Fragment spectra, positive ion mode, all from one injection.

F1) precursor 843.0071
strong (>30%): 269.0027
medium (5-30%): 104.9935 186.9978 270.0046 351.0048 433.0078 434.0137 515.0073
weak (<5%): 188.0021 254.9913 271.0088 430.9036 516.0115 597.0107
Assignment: Likely salt cluster ion: C20H30O20Na11+. A better scan would help confirm this. RT = 640 s

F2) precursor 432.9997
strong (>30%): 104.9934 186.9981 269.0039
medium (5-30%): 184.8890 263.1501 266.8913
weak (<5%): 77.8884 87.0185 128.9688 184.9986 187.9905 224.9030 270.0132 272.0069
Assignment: Likely salt cluster ion: C10H15O10Na6+. RT = 631 s

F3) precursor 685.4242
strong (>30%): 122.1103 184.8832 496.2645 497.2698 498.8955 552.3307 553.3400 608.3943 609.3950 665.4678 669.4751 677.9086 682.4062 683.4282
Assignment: Best ion formula, uncertain: C42H63NaO4P+. Another ion of the same compound would help confirm this. RT = 582 s

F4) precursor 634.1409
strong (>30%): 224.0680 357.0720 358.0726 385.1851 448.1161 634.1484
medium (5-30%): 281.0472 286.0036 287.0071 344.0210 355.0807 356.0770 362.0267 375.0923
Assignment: Tentative formulas, best first: C28H28NO16+ (87% of fragment height). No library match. RT = 588 s

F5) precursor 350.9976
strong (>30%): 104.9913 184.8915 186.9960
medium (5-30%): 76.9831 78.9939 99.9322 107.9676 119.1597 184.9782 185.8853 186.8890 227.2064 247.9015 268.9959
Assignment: Likely salt cluster ion: C8H12O8Na5+. A better scan would help confirm this. RT = 576 s

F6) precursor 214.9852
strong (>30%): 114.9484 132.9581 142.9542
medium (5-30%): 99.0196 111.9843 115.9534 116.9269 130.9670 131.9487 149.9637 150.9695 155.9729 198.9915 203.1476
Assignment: Reads as inorganic or metal-containing ion. RT = 656 s

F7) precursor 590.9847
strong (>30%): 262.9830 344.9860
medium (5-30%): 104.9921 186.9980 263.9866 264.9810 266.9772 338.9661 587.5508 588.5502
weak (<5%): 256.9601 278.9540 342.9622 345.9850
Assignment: Reads as inorganic or metal-containing ion. RT = 643 s

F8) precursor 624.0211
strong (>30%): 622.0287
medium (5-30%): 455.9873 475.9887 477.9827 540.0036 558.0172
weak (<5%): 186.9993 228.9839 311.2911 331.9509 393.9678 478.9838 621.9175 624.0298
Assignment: Reads as inorganic or metal-containing ion. A better scan would help confirm this. RT = 519 s

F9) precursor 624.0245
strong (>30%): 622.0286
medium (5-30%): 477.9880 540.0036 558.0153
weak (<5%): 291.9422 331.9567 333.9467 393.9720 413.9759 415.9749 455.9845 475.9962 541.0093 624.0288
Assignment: Reads as inorganic or metal-containing ion. A better scan would help confirm this. RT = 658 s

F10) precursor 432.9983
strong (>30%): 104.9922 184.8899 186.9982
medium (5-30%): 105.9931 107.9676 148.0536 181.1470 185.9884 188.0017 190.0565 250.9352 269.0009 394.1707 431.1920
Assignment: Likely salt cluster ion: C10H15O10Na6+. A better scan would help confirm this. RT = 552 s

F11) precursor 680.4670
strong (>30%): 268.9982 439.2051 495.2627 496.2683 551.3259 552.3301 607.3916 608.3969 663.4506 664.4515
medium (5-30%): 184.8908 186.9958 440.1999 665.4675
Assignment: Best ion formula, uncertain: C42H67NO4P+. RT = 540 s.
Annotated peaks: 664.4515 C41H63NO4P+; 663.4506 C42H64O4P+; 607.3916 C38H56O4P+; 551.3259 C34H48O4P+; 495.2627 C30H40O4P+; 440.1999 C25H31NO4P+; 439.2051 C26H32O4P+

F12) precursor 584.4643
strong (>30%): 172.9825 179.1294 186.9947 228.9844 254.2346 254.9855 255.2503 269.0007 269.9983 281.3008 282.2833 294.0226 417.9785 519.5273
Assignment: Best ion formula, uncertain: C30H66NO9+. A better scan would help confirm this. Much of the strong signal is not assigned to this ion. RT = 534 s

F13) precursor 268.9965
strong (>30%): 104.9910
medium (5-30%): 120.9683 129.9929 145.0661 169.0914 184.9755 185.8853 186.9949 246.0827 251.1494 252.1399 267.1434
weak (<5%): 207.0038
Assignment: Likely salt cluster ion: C6H9O6Na4+. A better scan would help confirm this. RT = 549 s

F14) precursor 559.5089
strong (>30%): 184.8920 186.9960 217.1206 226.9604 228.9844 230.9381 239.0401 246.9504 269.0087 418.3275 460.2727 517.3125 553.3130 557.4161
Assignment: Best ion formula, uncertain: C34H68N2NaO2+. Another ion of the same compound would help confirm this. RT = 583 s

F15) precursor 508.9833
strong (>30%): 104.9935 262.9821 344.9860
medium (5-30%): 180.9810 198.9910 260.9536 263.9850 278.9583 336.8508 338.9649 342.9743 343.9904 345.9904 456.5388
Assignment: Reads as inorganic or metal-containing ion. A better scan would help confirm this. RT = 645 s

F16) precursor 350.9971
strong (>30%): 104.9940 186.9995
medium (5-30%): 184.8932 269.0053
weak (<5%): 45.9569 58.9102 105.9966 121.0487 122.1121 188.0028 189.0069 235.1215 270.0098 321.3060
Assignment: Likely salt cluster ion: C8H12O8Na5+. RT = 634 s

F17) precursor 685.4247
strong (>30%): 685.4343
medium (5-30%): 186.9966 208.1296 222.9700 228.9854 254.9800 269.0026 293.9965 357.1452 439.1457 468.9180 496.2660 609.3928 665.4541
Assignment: Best ion formula, uncertain: C42H63NaO4P+. Another ion of the same compound would help confirm this. RT = 522 s

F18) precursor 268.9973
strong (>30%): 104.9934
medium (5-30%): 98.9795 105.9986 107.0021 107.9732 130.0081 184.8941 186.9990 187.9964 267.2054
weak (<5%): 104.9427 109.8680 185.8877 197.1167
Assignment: Likely salt cluster ion: C6H9O6Na4+. RT = 632 s

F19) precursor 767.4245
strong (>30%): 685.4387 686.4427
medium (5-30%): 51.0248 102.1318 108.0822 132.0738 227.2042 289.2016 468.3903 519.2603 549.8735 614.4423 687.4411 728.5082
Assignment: Small ions: 108.0822 C7H10N+, 51.0248 C4H3+. No confident formula. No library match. RT = 625 s

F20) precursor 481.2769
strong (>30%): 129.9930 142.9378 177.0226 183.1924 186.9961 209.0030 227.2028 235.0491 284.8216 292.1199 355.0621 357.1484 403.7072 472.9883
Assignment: Best ion formula, uncertain: C30H38N2NaO2+. Another ion of the same compound would help confirm this. RT = 605 s

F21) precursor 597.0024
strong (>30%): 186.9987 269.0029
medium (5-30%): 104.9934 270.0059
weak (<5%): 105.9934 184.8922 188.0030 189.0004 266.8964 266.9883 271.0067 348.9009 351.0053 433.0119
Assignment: Likely salt cluster ion: C14H21O14Na8+. A better scan would help confirm this. RT = 635 s

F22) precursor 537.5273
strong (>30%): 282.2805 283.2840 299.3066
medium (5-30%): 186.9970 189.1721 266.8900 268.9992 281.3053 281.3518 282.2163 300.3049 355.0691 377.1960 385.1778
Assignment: Best ion formula, uncertain: C34H69N2O2+. A better scan would help confirm this. Much of the strong signal is not assigned to this ion. RT = 586 s

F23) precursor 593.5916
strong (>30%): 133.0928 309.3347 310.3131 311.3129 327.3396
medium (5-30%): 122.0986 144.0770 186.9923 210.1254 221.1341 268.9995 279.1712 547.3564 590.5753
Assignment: Best ion formula, uncertain: C38H77N2O2+. Much of the strong signal is not assigned to this ion. RT = 594 s

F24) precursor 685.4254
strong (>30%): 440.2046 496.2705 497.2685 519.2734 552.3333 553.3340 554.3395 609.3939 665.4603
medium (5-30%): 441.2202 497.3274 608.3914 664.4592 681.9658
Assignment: Best ion formula, uncertain: C42H63NaO4P+. Another ion of the same compound would help confirm this. RT = 626 s

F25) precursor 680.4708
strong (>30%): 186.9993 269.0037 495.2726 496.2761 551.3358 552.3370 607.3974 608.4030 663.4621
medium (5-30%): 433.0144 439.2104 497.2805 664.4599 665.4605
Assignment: Best ion formula, uncertain: C42H67NO4P+. A better scan would help confirm this. Much of the strong signal is not assigned to this ion. RT = 633 s

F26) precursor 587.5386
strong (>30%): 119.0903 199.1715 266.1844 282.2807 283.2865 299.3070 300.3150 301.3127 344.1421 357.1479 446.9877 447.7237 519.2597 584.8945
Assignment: Best ion formula, uncertain: C36H72N2NaO2+. Another ion of the same compound would help confirm this. RT = 590 s

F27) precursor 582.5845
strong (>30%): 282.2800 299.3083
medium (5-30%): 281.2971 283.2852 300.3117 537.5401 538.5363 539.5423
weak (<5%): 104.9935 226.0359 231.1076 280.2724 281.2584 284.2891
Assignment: [M+NH4]+ of C36H72N2O2; a weak lead is N-[2-(hexadecanoylamino)ethyl]octadecanamide, CCCCCCCCCCCCCCCCCC(=O)NCCNC(=O)CCCCCCCCCCCCCCC or something close to it. A better scan would help confirm this. RT = 591 s.
Possible structures for C36H72N2O2 [M+NH4]+ (probability): N-[2-(hexadecanoylamino)ethyl]octadecanamide, CCCCCCCCCCCCCCCCCC(=O)NCCNC(=O)CCCCCCCCCCCCCCC 51%; not listed 49%
Annotated peaks: 538.5363 C33H68N3O2+; 537.5401 C34H69N2O2+; 299.3083 C18H39N2O+; 282.2800 C18H36NO+; 281.2971 C18H37N2+; 280.2724 C17H34N3+

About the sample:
Acquired on: impact
Run details: material: sea surface water; extract: carbon solid-phase filter; method: injection 20 uL
Study: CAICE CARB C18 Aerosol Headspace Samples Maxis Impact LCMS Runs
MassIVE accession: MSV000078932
